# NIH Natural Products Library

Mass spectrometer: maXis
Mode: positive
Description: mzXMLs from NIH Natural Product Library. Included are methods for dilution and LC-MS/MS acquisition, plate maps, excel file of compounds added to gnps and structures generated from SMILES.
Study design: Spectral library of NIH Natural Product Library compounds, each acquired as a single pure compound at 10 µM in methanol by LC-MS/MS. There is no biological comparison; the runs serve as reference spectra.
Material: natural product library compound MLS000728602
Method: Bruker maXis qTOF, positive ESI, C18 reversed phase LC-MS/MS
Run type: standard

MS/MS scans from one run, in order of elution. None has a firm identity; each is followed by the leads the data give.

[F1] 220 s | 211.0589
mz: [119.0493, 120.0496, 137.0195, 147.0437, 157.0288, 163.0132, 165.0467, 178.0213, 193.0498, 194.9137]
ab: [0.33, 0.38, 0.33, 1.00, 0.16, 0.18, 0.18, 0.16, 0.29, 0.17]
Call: Ion C10H11O5+, likely [M+H]+ of C10H10O5; structure open. Much of the strong signal is not assigned to this ion.

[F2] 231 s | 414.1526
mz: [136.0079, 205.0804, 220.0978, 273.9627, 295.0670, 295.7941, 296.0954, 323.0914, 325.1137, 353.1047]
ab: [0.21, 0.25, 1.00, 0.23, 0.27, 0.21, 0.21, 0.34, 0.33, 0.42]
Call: [M+H]+ of C22H23NO7: Noscapine, COc1ccc2c(c1OC)C(=O)OC2C1c2c(cc3c(c2OC)OCO3)CCN1C, or an isomer much like it. This scan alone may not settle the call. Confidence 0.93.
Peak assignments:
353.1047 C20H17O6+ loss of C2H7NO
323.0914 C19H15O5+ loss of C3H9NO2
296.0954 C17H14NO4+
220.0978 C12H14NO3+
Structure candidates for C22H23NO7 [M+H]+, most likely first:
Noscapine, COc1ccc2c(c1OC)C(=O)OC2C1c2c(cc3c(c2OC)OCO3)CCN1C 0.12
something else 0.88

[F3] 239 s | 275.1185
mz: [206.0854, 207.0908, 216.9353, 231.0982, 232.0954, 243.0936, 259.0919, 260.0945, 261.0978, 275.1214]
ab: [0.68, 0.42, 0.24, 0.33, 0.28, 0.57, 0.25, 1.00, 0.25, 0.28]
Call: Losses from the precursor: CH4O to 243.0936. No formula scored well. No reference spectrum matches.

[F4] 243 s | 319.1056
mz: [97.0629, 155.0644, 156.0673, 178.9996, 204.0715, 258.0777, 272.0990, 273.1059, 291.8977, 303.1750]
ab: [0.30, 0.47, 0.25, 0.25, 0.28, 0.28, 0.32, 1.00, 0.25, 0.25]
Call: Best ion formula, uncertain: C19H15N2O3+. This scan alone may not settle the call. Much of the strong signal is not assigned to this ion.

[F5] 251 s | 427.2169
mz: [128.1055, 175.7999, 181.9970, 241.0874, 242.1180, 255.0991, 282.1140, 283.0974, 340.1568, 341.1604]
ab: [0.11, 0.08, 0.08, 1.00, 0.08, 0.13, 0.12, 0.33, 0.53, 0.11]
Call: [M+H]+ of C24H30N2O5; a weak lead is Cc1coc2c(C)c3oc(=O)c(CCC(=O)NCCCN4CCOCC4)c(C)c3cc12 or something close to it. Likely class: Coumarins and derivatives. This scan alone may not settle the call. Confidence 0.62.
Peak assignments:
340.1568 C20H22NO4+ loss of C4H9NO
283.0974 C17H15O4+
282.1140 C17H16NO3+
255.0991 C11H15N2O5+
242.1180 C15H16NO2+
241.0874 C15H13O3+
128.1055 C7H14NO+
Structure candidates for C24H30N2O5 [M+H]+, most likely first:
Cc1coc2c(C)c3oc(=O)c(CCC(=O)NCCCN4CCOCC4)c(C)c3cc12 0.18
Cc1oc2cc3oc(=O)c(CCC(=O)NCCCN4CCOCC4)c(C)c3cc2c1C 0.12
something else 0.70

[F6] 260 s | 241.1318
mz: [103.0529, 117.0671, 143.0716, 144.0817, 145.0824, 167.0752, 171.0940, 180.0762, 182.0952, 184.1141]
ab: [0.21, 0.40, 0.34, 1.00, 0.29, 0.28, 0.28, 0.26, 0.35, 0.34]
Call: Ion C15H17N2O+, likely [M+H]+ of C15H16N2O; structure open.

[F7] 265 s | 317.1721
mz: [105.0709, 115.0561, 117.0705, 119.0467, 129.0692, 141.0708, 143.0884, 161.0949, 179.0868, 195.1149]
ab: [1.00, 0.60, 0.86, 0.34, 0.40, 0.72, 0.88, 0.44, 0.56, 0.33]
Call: Best ion formula, uncertain: C19H25O4+. Much of the strong signal is not assigned to this ion.

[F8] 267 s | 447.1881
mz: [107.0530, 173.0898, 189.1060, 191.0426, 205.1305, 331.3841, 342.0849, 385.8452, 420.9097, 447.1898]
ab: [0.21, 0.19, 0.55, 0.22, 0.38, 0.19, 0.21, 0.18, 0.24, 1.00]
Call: Best ion formula, uncertain: C26H27N2O5+. This scan alone may not settle the call. Much of the strong signal is not assigned to this ion.

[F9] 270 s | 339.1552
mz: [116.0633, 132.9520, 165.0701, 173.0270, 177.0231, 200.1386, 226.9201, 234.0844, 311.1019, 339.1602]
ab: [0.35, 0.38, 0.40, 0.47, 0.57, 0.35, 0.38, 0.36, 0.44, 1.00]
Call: Best ion formula, uncertain: C19H24NaO4+. Another ion of the same compound would help confirm this. Much of the strong signal is not assigned to this ion.

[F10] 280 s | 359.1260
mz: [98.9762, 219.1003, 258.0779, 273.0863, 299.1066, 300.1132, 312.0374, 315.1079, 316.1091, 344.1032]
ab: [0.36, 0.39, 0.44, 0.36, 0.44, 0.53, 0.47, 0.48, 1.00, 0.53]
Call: Losses from the precursor: C2H4O2 to 299.1066. No formula scored well. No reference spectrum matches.

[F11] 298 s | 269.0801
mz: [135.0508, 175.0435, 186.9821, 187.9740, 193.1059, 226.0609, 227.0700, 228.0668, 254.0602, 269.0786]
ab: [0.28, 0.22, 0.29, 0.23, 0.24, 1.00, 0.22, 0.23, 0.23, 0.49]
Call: Ion C16H13O4+, likely [M+H]+ of C16H12O4; structure open. Much of the strong signal is not assigned to this ion.

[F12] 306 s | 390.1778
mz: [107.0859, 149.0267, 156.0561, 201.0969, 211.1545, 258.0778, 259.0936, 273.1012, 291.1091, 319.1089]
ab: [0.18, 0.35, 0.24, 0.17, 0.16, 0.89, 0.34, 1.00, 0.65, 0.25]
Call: Best ion formula, uncertain: C23H24N3O3+. Confidence 0.58.
Peak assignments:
319.1089 C19H15N2O3+ loss of C4H9N
273.1012 C18H13N2O+
156.0561 C9H6N3+
107.0859 C8H11+
Structure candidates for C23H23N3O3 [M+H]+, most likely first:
COCCCNC(=O)c1cc2c([nH]c3ccccc32)c(-c2ccc(OC)cc2)n1 0.38
COCCCNC(=O)C1Cc2c([nH]c3ccccc23)C2c3ccccc3C(=O)N12 0.03
something else 0.59

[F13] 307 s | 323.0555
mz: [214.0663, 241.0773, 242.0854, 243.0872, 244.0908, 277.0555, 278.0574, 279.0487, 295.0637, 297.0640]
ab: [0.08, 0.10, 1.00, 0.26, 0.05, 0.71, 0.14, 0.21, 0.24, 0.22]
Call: Ion C18H12ClN2O2+, likely [M+H]+ of C18H11ClN2O2; structure open. This scan alone may not settle the call. Confidence 0.76.
Peak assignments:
295.0637 C17H12ClN2O+ loss of CO
277.0555 C17H10ClN2+ loss of CH2O2
241.0773 C17H9N2+ loss of CH3ClO2
Structure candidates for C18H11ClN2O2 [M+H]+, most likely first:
1-(3-chlorophenyl)-9H-pyrido[3,4-b]indole-3-carboxylic acid, O=C(O)c1cc2c([nH]c3ccccc32)c(-c2cccc(Cl)c2)n1 0.10
something else 0.90

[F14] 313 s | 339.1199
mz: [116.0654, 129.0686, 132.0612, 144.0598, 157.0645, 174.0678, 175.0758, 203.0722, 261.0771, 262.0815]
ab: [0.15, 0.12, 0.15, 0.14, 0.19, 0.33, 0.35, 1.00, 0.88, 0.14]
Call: Best ion formula, uncertain: C20H19O5+. This scan alone may not settle the call. Confidence 0.73.
Peak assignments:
261.0771 C14H13O5+ loss of C6H6
203.0722 C12H11O3+
175.0758 C11H11O2+
157.0645 C11H9O+
129.0686 C10H9+
Structure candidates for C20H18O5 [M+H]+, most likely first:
2-(3-benzyl-4,7-dimethyl-2-oxochromen-5-yl)oxyacetic acid, Cc1cc(OCC(=O)O)c2c(C)c(Cc3ccccc3)c(=O)oc2c1 0.13
Cc1c(Cc2ccccc2)c(=O)oc2c(C)c(OCC(=O)O)ccc12 0.08
something else 0.79

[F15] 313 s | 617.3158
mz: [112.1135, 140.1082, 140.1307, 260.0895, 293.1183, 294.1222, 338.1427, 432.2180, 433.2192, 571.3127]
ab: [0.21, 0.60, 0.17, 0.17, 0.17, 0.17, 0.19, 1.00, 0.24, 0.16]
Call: Losses from the precursor: CH2O2 to 571.3127. Low-mass fragments fit 112.1135 C7H14N+. No formula scored well. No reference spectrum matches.

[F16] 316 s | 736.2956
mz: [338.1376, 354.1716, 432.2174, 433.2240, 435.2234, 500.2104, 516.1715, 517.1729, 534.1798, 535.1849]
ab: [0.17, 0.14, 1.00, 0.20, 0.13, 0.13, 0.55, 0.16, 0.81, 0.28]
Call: No formula scored well. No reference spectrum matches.

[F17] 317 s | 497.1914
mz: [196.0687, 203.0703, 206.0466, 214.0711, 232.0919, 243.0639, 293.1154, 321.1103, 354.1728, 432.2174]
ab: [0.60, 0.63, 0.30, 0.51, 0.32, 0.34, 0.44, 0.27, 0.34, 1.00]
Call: [M+H]+ of C25H26F2N6OS, probably Carsatrin, OC(CSc1ncnc2nc[nH]c12)CN1CCN(C(c2ccc(F)cc2)c2ccc(F)cc2)CC1. Likely class: Benzene and substituted derivatives. Confidence 0.83.
Peak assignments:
432.2174 C25H27FN5O+ loss of FNS
Structure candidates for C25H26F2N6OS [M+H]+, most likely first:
Carsatrin, OC(CSc1ncnc2nc[nH]c12)CN1CCN(C(c2ccc(F)cc2)c2ccc(F)cc2)CC1 0.83
something else 0.17

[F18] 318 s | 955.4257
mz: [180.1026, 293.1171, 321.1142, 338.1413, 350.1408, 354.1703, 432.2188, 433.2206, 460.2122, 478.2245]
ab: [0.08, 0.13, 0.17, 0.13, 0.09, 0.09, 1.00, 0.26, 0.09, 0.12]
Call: [2M+H]+ of C28H31NO6; best candidate, uncertain: CCc1cc2c(-c3ccccc3)cc(=O)oc2cc1OC(C)C(=O)NCC1CCC(C(=O)O)CC1. Another ion of the same compound would help confirm this. Confidence 0.63.
Peak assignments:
432.2188 C27H30NO4+
354.1703 C21H24NO4+
350.1408 C21H20NO4+
338.1413 C20H20NO4+
180.1026 C10H14NO2+

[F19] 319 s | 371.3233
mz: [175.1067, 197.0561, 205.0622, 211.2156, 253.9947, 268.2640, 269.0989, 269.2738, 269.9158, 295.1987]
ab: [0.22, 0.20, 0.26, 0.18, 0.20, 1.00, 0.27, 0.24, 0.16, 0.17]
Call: Ranked ion formulas (unconfirmed): C21H43N2O3+ 0.13. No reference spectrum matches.

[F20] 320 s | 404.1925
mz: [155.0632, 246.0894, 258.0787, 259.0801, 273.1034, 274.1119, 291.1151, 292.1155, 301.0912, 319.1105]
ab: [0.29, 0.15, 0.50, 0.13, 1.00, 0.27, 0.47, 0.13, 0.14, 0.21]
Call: [M+H]+ of C24H25N3O3; a weak lead is COc1ccc(-c2nc(C(=O)NCCCCCO)cc3c2[nH]c2ccccc23)cc1 or something close to it. Confidence 0.50.
Peak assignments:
319.1105 C19H15N2O3+ loss of C5H11N
273.1034 C18H13N2O+

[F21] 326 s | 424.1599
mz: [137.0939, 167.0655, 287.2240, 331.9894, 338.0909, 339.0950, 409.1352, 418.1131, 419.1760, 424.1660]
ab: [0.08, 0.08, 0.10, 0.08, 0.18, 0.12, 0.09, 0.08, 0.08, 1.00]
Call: Best ion formula, uncertain: C24H23N3NaO3+. Another ion of the same compound would help confirm this.

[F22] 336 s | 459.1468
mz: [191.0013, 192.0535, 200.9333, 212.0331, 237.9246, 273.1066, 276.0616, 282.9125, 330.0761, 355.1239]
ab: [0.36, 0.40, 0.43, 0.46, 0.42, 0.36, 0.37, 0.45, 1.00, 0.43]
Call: No formula scored well. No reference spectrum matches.

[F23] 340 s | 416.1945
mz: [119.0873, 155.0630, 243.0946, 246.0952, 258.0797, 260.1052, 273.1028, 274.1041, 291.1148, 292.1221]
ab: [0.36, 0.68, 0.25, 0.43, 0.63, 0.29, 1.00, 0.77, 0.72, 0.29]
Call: Ion C25H26N3O3+, likely [M+H]+ of C25H25N3O3; structure open. Confidence 0.81.
Peak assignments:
273.1028 C18H13N2O+
243.0946 C17H11N2+
119.0873 C9H11+

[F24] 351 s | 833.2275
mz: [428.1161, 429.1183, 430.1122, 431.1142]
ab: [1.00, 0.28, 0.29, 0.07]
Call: Best ion formula, uncertain: C46H40Cl2N6NaO4+. Another ion of the same compound would help confirm this. Confidence 0.72.

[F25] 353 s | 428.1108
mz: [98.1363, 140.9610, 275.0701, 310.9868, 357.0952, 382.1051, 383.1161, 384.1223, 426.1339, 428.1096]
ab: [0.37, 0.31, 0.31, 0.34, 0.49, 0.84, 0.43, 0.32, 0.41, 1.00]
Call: [M+Na]+ of C23H20ClN3O2; a weak lead is O=C(NCC1CCCO1)c1cc2c([nH]c3ccccc32)c(-c2cccc(Cl)c2)n1 or something close to it. Another ion of the same compound would help confirm this. Confidence 0.64.
Peak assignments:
384.1223 C22H20ClN3Na+ loss of CO2
382.1051 C22H18ClN3Na+ loss of CH2O2

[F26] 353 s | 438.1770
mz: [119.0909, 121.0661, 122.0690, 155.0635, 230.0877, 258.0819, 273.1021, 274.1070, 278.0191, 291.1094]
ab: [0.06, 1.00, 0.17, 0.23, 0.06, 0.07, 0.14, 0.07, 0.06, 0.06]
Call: No formula scored well. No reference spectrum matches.

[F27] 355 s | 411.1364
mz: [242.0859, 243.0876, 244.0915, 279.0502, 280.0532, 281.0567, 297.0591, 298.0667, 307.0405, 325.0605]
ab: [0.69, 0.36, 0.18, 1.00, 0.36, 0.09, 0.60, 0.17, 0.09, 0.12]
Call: Ranked ion formulas (unconfirmed): C22H23N2O4S+ 0.15. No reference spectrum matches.

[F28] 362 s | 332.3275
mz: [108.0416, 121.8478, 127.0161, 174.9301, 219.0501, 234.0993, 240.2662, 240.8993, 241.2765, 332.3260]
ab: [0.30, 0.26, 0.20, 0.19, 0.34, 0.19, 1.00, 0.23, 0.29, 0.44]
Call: Composition C23H42N+; not identified further. This scan alone may not settle the call. Much of the strong signal is not assigned to this ion.

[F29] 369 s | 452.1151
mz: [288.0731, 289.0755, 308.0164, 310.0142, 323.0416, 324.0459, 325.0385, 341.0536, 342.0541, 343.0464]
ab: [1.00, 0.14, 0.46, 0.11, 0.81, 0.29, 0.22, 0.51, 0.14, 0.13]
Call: Ranked ion formulas (unconfirmed): C19H22N3O8S+ 0.11. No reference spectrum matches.

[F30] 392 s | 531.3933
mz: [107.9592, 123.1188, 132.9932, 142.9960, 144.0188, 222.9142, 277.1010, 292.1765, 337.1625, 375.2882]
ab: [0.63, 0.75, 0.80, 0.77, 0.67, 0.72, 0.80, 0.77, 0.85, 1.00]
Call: Low-mass fragments fit 142.9960 C5H3O5+, 123.1188 C9H15+. No formula scored well. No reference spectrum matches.

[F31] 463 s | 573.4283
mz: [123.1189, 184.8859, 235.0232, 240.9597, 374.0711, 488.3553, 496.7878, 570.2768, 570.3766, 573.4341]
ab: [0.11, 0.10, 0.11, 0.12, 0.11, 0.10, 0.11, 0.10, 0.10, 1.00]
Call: Low-mass fragments fit 123.1189 C9H15+. No formula scored well. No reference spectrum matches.

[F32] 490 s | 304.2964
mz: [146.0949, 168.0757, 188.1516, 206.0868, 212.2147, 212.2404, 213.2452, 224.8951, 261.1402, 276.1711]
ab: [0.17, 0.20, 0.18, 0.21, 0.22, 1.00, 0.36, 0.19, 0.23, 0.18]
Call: Composition C21H38N+; not identified further. This scan alone may not settle the call. Much of the strong signal is not assigned to this ion.

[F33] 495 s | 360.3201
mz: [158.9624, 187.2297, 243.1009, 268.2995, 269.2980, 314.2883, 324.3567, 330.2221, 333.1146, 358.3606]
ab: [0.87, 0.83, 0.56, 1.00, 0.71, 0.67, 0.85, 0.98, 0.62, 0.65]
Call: Best ion formula, uncertain: C22H43NNaO+. Another ion of the same compound would help confirm this. Much of the strong signal is not assigned to this ion.

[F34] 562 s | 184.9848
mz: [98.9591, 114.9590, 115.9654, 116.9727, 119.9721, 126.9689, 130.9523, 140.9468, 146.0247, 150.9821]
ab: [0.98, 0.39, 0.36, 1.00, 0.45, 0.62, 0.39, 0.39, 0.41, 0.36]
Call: Losses from the precursor: 3 H2O to 130.9523. No formula scored well. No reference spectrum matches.
